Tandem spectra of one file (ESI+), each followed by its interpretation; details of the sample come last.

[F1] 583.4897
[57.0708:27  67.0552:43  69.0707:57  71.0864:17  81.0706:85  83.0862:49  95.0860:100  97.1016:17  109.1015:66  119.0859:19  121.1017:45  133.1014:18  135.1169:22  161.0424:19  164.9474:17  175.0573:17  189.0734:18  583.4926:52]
Small ions: 135.1169 C10H15+, 133.1014 C10H13+, 121.1017 C9H13+, 119.0859 C9H11+, 109.1015 C8H13+, 97.1016 C7H13+, 95.0860 C7H11+, 83.0862 C6H11+, 81.0706 C6H9+, 71.0864 C5H11+, 69.0707 C5H9+, 67.0552 C5H7+, 57.0708 C4H9+. Elutes at 14.1 min. Energy setting: 30.

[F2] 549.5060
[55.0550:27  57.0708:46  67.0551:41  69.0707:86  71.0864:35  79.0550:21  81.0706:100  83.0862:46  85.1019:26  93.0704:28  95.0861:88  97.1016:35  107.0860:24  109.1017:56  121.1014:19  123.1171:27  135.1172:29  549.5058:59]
Small ions: 135.1172 C10H15+, 123.1171 C9H15+, 121.1014 C9H13+, 109.1017 C8H13+, 107.0860 C8H11+, 97.1016 C7H13+, 95.0861 C7H11+, 93.0704 C7H9+, 85.1019 C6H13+, 83.0862 C6H11+, 81.0706 C6H9+, 79.0550 C6H7+, 71.0864 C5H11+, 69.0707 C5H9+, 67.0551 C5H7+, 57.0708 C4H9+, 55.0550 C4H7+. Ranked ion formulas (unconfirmed): C36H69OS+ (100% of fragment height). Elutes at 14.3 min. Energy setting: 30.

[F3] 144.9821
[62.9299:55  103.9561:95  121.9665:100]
Likely inorganic or metal-containing ion. Estimated probability 0.80. Elutes at 14.3 min. Energy setting: 30.

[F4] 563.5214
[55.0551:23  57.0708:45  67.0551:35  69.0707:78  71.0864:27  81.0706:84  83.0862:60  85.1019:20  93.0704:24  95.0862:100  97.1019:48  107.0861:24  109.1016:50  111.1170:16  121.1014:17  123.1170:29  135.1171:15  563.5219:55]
Small ions: 135.1171 C10H15+, 123.1170 C9H15+, 121.1014 C9H13+, 111.1170 C8H15+, 109.1016 C8H13+, 107.0861 C8H11+, 97.1019 C7H13+, 95.0862 C7H11+, 93.0704 C7H9+, 85.1019 C6H13+, 83.0862 C6H11+, 81.0706 C6H9+, 71.0864 C5H11+, 69.0707 C5H9+, 67.0551 C5H7+, 55.0551 C4H7+. Ranked ion formulas (unconfirmed): C37H71OS+ (91% of fragment height). Elutes at 14.2 min. Energy setting: 30.

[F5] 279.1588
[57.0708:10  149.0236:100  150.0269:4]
Tentatively Dibutyl phthalate, CCCCOC(=O)c1ccccc1C(=O)OCCCC or a related isomer (C16H22O4, [M+H]+). Estimated probability 0.68. Elutes at 14.2 min. Energy setting: 30.
Peak formulas, by exact mass: m/z 57.0708 C4H9+ | m/z 149.0236 C8H5O3+
Structure candidates for C16H22O4 [M+H]+, most likely first: Dibutyl phthalate, CCCCOC(=O)c1ccccc1C(=O)OCCCC: 68% | Diisobutyl phthalate, CC(C)COC(=O)c1ccccc1C(=O)OCC(C)C: 9% | not listed: 23%

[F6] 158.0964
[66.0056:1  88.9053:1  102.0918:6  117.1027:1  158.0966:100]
Tentative composition C11H12N+. This scan alone may not settle the call. Elutes at 14.3 min. Energy setting: 30.

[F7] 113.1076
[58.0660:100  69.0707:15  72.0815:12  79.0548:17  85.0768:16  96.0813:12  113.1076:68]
Likely formula C6H12N2 ([M+H]+, ion C6H13N2+). Estimated probability 0.73. Elutes at 13.9 min. Energy setting: 30.
Peak formulas, by exact mass: m/z 58.0660 C3H8N+ (loss of C3H5N) | m/z 69.0707 C5H9+ (loss of CH4N2) | m/z 72.0815 C4H10N+ (loss of C2H3N) | m/z 85.0768 C4H9N2+ (loss of C2H4) | m/z 96.0813 C6H10N+ (loss of NH3) | m/z 113.1076 C6H13N2+ (precursor)

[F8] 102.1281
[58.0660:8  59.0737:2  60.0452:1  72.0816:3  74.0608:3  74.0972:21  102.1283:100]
Likely Triethylamine, CCN(CC)CC (C6H15N, [M+H]+). Likely class: Organonitrogen compounds. Estimated probability 0.76. Elutes at 13.8 min. Energy setting: 30.
Peak formulas, by exact mass: m/z 58.0660 C3H8N+ (loss of C3H8) | m/z 72.0816 C4H10N+ (loss of C2H6) | m/z 74.0972 C4H12N+ (loss of C2H4) | m/z 102.1283 C6H16N+ (precursor)
Structure candidates for C6H15N [M+H]+, most likely first: Triethylamine, CCN(CC)CC: 76% | not listed: 24%

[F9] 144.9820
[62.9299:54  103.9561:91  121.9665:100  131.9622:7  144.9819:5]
Likely inorganic or metal-containing ion. Estimated probability 0.80. Elutes at 13.9 min. Energy setting: 30.

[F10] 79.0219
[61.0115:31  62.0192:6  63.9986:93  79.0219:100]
Tentative composition C2H7OS+. Estimated probability 0.90. Elutes at 13.8 min. Energy setting: 30.
Peak formulas, by exact mass: m/z 61.0115 C2H5S+ (loss of H2O) | m/z 79.0219 C2H7OS+ (precursor)
Structure candidates for C2H6OS [M+H]+, most likely first: Dimethyl sulfoxide, C[S+](C)[O-]: 41% | 2-Mercaptoethanol, OCCS: 4% | not listed: 55%

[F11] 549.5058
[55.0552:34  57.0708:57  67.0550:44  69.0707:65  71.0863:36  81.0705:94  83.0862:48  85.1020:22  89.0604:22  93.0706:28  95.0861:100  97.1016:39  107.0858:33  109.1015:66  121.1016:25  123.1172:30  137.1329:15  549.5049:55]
Small ions: 137.1329 C10H17+, 123.1172 C9H15+, 121.1016 C9H13+, 109.1015 C8H13+, 107.0858 C8H11+, 97.1016 C7H13+, 95.0861 C7H11+, 93.0706 C7H9+, 89.0604 C4H9O2+, 85.1020 C6H13+, 83.0862 C6H11+, 81.0705 C6H9+, 71.0863 C5H11+, 69.0707 C5H9+, 67.0550 C5H7+, 57.0708 C4H9+. Often a marker: 89.0604 (polyethylene glycol unit); isomers are possible. Elutes at 13.9 min. Energy setting: 30.

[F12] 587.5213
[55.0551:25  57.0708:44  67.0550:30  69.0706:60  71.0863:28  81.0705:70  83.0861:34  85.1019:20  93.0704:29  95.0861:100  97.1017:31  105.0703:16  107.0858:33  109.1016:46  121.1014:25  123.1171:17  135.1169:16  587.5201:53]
Small ions: 135.1169 C10H15+, 123.1171 C9H15+, 121.1014 C9H13+, 109.1016 C8H13+, 107.0858 C8H11+, 105.0703 C8H9+, 97.1017 C7H13+, 95.0861 C7H11+, 93.0704 C7H9+, 85.1019 C6H13+, 83.0861 C6H11+, 81.0705 C6H9+, 71.0863 C5H11+, 69.0706 C5H9+, 67.0550 C5H7+, 57.0708 C4H9+, 55.0551 C4H7+. Ranked ion formulas (unconfirmed): C39H71OS+ (100% of fragment height). Elutes at 14.3 min. Energy setting: 30.

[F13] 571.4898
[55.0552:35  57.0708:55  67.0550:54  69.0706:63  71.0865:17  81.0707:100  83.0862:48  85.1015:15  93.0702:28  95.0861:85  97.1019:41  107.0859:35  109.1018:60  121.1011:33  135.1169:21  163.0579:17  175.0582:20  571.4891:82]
Small ions: 135.1169 C10H15+, 121.1011 C9H13+, 109.1018 C8H13+, 107.0859 C8H11+, 97.1019 C7H13+, 95.0861 C7H11+, 93.0702 C7H9+, 85.1015 C6H13+, 83.0862 C6H11+, 81.0707 C6H9+, 71.0865 C5H11+, 69.0706 C5H9+, 67.0550 C5H7+, 57.0708 C4H9+. Elutes at 13.7 min. Energy setting: 30.

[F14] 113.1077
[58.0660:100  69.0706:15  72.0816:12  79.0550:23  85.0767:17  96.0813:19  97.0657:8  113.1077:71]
Likely formula C6H12N2 ([M+H]+, ion C6H13N2+). Estimated probability 0.73. Elutes at 14.3 min. Energy setting: 30.
Peak formulas, by exact mass: m/z 58.0660 C3H8N+ (loss of C3H5N) | m/z 69.0706 C5H9+ (loss of CH4N2) | m/z 72.0816 C4H10N+ (loss of C2H3N) | m/z 85.0767 C4H9N2+ (loss of C2H4) | m/z 96.0813 C6H10N+ (loss of NH3) | m/z 113.1077 C6H13N2+ (precursor)

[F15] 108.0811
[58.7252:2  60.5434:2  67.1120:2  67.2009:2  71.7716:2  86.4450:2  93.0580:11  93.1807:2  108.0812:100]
Composition C7H10N+; not identified further. This scan alone may not settle the call. Elutes at 14.2 min. Energy setting: 30.

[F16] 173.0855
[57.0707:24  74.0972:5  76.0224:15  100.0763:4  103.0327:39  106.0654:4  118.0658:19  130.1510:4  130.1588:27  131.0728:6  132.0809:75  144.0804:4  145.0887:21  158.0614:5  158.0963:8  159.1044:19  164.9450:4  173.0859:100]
Tentative composition C6H13N4S+. The spectrum may be mixed. Elutes at 13.8 min. Energy setting: 30.

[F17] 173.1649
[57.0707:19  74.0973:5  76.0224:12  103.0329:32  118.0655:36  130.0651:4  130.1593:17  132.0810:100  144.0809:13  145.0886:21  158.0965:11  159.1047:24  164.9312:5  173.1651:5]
Tentative composition C9H21N2O+. This spectrum alone may not be enough to confirm it. Much of the strong signal is not assigned to this ion. Elutes at 14.3 min. Energy setting: 30.

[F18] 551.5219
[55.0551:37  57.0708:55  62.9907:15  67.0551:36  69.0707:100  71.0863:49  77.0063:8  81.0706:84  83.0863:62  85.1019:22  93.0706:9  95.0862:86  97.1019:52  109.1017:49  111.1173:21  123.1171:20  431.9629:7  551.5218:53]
Small ions: 123.1171 C9H15+, 111.1173 C8H15+, 109.1017 C8H13+, 97.1019 C7H13+, 95.0862 C7H11+, 93.0706 C7H9+, 85.1019 C6H13+, 83.0863 C6H11+, 81.0706 C6H9+, 71.0863 C5H11+, 69.0707 C5H9+, 67.0551 C5H7+, 57.0708 C4H9+, 55.0551 C4H7+. Ranked ion formulas (unconfirmed): C36H71OS+ (98% of fragment height). Elutes at 14.3 min. Energy setting: 30.

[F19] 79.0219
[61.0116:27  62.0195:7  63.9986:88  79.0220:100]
Tentative composition C2H7OS+. Estimated probability 0.90. Elutes at 14.2 min. Energy setting: 30.
Peak formulas, by exact mass: m/z 61.0116 C2H5S+ (loss of H2O) | m/z 79.0220 C2H7OS+ (precursor)
Structure candidates for C2H6OS [M+H]+, most likely first: Dimethyl sulfoxide, C[S+](C)[O-]: 41% | 2-Mercaptoethanol, OCCS: 4% | not listed: 55%

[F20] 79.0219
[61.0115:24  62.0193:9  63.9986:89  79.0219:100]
Tentative composition C2H7OS+. Estimated probability 0.90. Elutes at 14.1 min. Energy setting: 30.
Peak formulas, by exact mass: m/z 61.0115 C2H5S+ (loss of H2O) | m/z 79.0219 C2H7OS+ (precursor)
Structure candidates for C2H6OS [M+H]+, most likely first: Dimethyl sulfoxide, C[S+](C)[O-]: 41% | 2-Mercaptoethanol, OCCS: 4% | not listed: 55%

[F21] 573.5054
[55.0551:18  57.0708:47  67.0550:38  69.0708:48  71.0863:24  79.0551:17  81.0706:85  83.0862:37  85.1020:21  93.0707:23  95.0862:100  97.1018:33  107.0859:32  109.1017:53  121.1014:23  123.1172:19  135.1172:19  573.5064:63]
Small ions: 135.1172 C10H15+, 123.1172 C9H15+, 121.1014 C9H13+, 109.1017 C8H13+, 107.0859 C8H11+, 97.1018 C7H13+, 95.0862 C7H11+, 93.0707 C7H9+, 85.1020 C6H13+, 83.0862 C6H11+, 81.0706 C6H9+, 79.0551 C6H7+, 71.0863 C5H11+, 69.0708 C5H9+, 67.0550 C5H7+, 57.0708 C4H9+, 55.0551 C4H7+. Elutes at 13.9 min. Energy setting: 30.

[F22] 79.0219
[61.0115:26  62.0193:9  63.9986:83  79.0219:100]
Tentative composition C2H7OS+. Estimated probability 0.90. Elutes at 14.0 min. Energy setting: 30.
Peak formulas, by exact mass: m/z 61.0115 C2H5S+ (loss of H2O) | m/z 79.0219 C2H7OS+ (precursor)
Structure candidates for C2H6OS [M+H]+, most likely first: Dimethyl sulfoxide, C[S+](C)[O-]: 41% | 2-Mercaptoethanol, OCCS: 4% | not listed: 55%

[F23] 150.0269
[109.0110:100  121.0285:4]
Tentative composition C8H5O3+. What was isolated is the M+1 isotope of that ion. The spectrum may be mixed. Elutes at 13.8 min. Energy setting: 30.

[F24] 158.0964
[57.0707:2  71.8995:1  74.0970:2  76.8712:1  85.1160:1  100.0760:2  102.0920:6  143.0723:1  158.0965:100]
Tentative composition C11H12N+. This scan alone may not settle the call. Elutes at 13.9 min. Energy setting: 30.

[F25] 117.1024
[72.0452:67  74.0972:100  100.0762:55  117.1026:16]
Likely 1,1-diethylurea, CCN(CC)C(N)=O (C5H12N2O, [M+H]+). Estimated probability 0.75. Elutes at 14.0 min. Energy setting: 30.
Peak formulas, by exact mass: m/z 72.0452 C3H6NO+ (loss of C2H7N) | m/z 74.0972 C4H12N+ (loss of HNCO) | m/z 100.0762 C5H10NO+ (loss of NH3) | m/z 117.1026 C5H13N2O+ (precursor)
Structure candidates for C5H12N2O [M+H]+, most likely first: 1,1-diethylurea, CCN(CC)C(N)=O: 75% | not listed: 25%

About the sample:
MS platform: Thermo Q Exactive Orbitrap
Run type: pooled QC
Method: positive mode, reversed phase
Run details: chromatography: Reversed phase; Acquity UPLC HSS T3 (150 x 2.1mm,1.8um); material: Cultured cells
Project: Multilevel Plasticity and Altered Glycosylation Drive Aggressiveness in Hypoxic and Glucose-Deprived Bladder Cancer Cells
